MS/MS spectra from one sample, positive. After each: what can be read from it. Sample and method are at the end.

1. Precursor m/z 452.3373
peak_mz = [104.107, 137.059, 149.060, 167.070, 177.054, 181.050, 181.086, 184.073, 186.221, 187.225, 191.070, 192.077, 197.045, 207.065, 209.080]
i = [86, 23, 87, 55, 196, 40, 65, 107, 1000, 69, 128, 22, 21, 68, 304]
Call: Tentative composition C26H46NO5+. Observed at 9.6 min.
Assigned peaks: 104.107 = C5H14NO+ | 149.060 = C9H9O2+ | 167.070 = C9H11O3+ | 177.054 = C10H9O3+ | 181.086 = C10H13O3+ | 184.073 = C9H12O4+• | 186.221 = C12H28N+ | 191.070 = C11H11O3+ | 207.065 = C11H11O4+ | 209.080 = C11H13O4+

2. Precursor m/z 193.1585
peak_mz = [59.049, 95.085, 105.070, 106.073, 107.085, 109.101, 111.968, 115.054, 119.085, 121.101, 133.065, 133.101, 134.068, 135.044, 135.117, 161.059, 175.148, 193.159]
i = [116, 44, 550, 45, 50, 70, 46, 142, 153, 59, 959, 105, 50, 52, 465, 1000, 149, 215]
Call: Composition C13H21O+; not identified further. Observed at 9.6 min.

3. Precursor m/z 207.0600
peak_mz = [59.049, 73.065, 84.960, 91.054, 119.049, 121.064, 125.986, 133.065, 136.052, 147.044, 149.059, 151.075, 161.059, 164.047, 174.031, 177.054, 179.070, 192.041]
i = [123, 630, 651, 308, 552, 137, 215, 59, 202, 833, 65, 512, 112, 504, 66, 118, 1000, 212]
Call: Reads as calcium adduct ion (CaC6H17NO2S+). Observed at 9.6 min.

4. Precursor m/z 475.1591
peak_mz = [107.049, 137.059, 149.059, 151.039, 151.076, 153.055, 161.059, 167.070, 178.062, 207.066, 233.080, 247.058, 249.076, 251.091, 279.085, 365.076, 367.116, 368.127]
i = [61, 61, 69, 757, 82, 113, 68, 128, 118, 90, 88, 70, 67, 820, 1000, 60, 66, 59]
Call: Tentative composition C24H27O10+. Observed at 9.7 min.
Assigned peaks: 107.049 = C7H7O+ | 137.059 = C8H9O2+ | 149.059 = C9H9O2+ | 151.039 = C8H7O3+ | 151.076 = C9H11O2+ | 153.055 = C8H9O3+ | 161.059 = C10H9O2+ | 167.070 = C9H11O3+ | 178.062 = C10H10O3+• | 233.080 = C13H13O4+ | 249.076 = C13H13O5+ | 251.091 = C13H15O5+ | 279.085 = C14H15O6+ (loss of C10H12O4) | 367.116 = C21H19O6+ (loss of C3H8O4)

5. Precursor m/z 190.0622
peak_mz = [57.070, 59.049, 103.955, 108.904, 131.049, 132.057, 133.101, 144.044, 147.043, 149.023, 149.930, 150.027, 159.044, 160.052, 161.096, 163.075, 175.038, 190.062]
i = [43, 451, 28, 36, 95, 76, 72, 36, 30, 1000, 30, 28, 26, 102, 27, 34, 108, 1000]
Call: Mass differences fit CH2O to 160.052. Small ions: 59.049 C3H7O+. Candidate ion formulas, none certain: C7H13NO3P+ (70% of fragment height). Observed at 9.7 min.

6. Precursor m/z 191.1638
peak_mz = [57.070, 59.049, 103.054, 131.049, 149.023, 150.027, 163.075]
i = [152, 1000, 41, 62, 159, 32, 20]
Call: C10H23O3+; most likely C10H22O3 as [M+H]+. No structure assigned. Likely class: Organooxygen compounds. Observed at 9.7 min.
Assigned peaks: 57.070 = C4H9+ (loss of C6H14O3) | 59.049 = C3H7O+ (loss of C7H16O2)
Possible structures for C10H22O3 [M+H]+ (probability): 1-(1-butoxypropan-2-yloxy)propan-2-ol, CCCCOCC(C)OCC(C)O, p=0.20 | 2-(2-butoxypropoxy)propan-1-ol, CCCCOC(C)COC(C)CO, p=0.04 | other, p=0.76

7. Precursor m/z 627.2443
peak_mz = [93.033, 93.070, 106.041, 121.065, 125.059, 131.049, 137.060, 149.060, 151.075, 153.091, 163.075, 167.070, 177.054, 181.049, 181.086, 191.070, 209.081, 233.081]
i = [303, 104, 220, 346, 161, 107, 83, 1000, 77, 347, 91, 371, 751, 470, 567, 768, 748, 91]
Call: Tentative composition C33H39O12+. Observed at 9.8 min.
Assigned peaks: 93.033 = C6H5O+ | 93.070 = C7H9+ | 106.041 = C7H6O+• | 121.065 = C8H9O+ | 125.059 = C7H9O2+ | 131.049 = C9H7O+ | 137.060 = C8H9O2+ | 149.060 = C9H9O2+ | 151.075 = C9H11O2+ | 153.091 = C9H13O2+ | 163.075 = C10H11O2+ | 167.070 = C9H11O3+ | 177.054 = C10H9O3+ | 181.049 = C9H9O4+ | 181.086 = C10H13O3+ | 191.070 = C11H11O3+ | 209.081 = C11H13O4+ | 233.081 = C13H13O4+

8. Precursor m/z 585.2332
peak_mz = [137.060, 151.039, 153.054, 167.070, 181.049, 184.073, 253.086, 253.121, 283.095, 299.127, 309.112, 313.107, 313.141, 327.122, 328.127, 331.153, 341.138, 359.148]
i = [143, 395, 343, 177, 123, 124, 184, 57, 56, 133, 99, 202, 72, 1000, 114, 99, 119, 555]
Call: C31H37O11+; most likely C31H36O11 as [M+H]+. No structure assigned. Observed at 9.8 min.
Assigned peaks: 137.060 = C8H9O2+ | 151.039 = C8H7O3+ | 153.054 = C8H9O3+ | 167.070 = C9H11O3+ | 181.049 = C9H9O4+ | 184.073 = C9H12O4+• | 253.086 = C16H13O3+ | 253.121 = C17H17O2+ | 283.095 = C17H15O4+ | 299.127 = C18H19O4+ | 309.112 = C19H17O4+ | 313.107 = C18H17O5+ | 327.122 = C19H19O5+ | 331.153 = C19H23O5+ | 341.138 = C20H21O5+ | 359.148 = C20H23O6+
Possible structures for C31H36O11 [M+H]+ (probability): COc1cc(C(=O)C(CO)Oc2c(OC)cc(C3Oc4c(OC)cc(CCCO)cc4C3CO)cc2OC)ccc1O (in silico), p=0.17 | COC1=CC2(C=C(OC)C1=O)C(CO)C(c1ccc(O)c(OC)c1)OC2C(CO)Oc1ccc(C=CCO)cc1OC, p=0.03 | other, p=0.80

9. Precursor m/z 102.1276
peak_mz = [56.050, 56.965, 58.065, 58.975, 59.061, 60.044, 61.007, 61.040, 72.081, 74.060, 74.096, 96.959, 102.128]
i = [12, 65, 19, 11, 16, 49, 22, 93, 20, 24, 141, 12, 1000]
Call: Tentatively Triethylamine, CCN(CC)CC (C6H15N, [M+H]+). Observed at 9.8 min.

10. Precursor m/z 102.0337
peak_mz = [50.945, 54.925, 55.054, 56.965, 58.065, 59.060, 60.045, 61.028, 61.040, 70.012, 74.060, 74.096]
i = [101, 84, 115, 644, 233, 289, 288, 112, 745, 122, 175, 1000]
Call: Not annotated. Observed at 9.8 min.

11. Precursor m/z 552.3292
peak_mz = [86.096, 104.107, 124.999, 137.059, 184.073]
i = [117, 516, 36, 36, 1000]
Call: A weak lead: LPC 18:2;O2, C26H50NO9P, [M+H]+. Observed at 9.9 min.
Assigned peaks: 86.096 = C5H12N+ | 104.107 = C5H14NO+ | 184.073 = C5H15NO4P+

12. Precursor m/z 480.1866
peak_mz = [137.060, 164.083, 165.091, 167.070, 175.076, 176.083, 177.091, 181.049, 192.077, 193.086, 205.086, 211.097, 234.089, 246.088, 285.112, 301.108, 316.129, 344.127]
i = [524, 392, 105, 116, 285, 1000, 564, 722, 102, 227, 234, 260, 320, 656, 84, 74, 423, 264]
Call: Reads as calcium adduct ion (CaC17H34N3O10+). Observed at 9.9 min.

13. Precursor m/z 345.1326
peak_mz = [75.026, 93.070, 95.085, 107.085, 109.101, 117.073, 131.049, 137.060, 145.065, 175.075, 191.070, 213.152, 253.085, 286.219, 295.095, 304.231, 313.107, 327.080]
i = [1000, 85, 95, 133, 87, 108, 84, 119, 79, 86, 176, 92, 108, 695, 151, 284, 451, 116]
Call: Tentative composition C19H21O6+. This scan alone may not settle the call. Some main peaks are unassigned, so the spectrum may be mixed. Observed at 9.9 min.

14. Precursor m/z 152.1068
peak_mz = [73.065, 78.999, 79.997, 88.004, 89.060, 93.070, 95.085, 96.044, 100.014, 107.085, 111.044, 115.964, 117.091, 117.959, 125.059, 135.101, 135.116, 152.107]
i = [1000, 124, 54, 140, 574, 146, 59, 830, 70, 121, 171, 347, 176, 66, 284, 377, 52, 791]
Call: Composition C9H14NO+; not identified further. Observed at 9.9 min.

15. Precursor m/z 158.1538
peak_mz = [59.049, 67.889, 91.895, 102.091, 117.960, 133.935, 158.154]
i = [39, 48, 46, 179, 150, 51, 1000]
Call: C9H20NO+; most likely C9H19NO as [M+H]+. No structure assigned. Observed at 9.9 min.

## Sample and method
Organisms in the study include: Bacteria, Fungi
MS platform: Q Exactive Plus
Run details: method: reverse phase LC-MS/MS, Q Exactive Plus; material: wood shavings extract; extract: 50% methanol soak
Study: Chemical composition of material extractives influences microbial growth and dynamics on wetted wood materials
Keywords: metabolomics, built environment, wood
